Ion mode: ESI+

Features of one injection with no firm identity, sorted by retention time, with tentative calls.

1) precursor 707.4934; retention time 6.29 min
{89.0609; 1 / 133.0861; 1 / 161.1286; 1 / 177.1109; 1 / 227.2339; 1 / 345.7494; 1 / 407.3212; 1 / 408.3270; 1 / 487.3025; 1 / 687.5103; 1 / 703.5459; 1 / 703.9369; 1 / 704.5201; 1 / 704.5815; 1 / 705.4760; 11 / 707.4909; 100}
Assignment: Tentative composition C46H69NaO2P+. A better scan would help confirm this.

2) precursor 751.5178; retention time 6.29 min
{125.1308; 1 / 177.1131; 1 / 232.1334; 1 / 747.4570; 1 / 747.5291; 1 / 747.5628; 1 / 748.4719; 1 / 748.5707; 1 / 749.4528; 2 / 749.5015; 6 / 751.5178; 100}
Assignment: Tentative composition C43H77O6P2+. A better scan would help confirm this.

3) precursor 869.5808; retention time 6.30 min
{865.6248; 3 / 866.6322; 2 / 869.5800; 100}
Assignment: Tentative composition C42H86NaO16+. This ion alone may not settle the call.

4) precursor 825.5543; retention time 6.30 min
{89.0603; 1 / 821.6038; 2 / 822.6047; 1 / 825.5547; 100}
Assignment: Tentative composition C40H82NaO15+. This ion alone may not settle the call.

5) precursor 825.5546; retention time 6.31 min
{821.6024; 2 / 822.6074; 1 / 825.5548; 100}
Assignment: Tentative composition C40H82NaO15+. This ion alone may not settle the call.

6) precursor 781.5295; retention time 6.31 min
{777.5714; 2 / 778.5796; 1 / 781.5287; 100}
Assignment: Tentative composition C38H78NaO14+. This ion alone may not settle the call.

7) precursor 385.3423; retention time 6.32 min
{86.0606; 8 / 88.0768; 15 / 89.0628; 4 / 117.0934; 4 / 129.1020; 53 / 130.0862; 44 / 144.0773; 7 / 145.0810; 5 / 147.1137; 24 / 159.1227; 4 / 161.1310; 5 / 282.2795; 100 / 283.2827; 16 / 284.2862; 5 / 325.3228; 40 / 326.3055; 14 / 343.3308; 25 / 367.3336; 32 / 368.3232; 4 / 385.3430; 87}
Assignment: Neutral losses: C2H2O to 343.3308. Tentative formulas, best first: C22H45N2O3+, score 0.93. If right, neutral C22H44N2O3, [M+H]+. If C22H45N2O3+: main product ions: 343.3308 C20H43N2O2+, 326.3055 C20H40NO2+, 282.2795 C18H36NO+, 130.0862 C6H12NO2+, 129.1020 C6H13N2O+, 86.0606 C4H8NO+. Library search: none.

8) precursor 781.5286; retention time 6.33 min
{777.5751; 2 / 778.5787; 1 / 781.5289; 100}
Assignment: Tentative composition C38H78NaO14+. This ion alone may not settle the call.
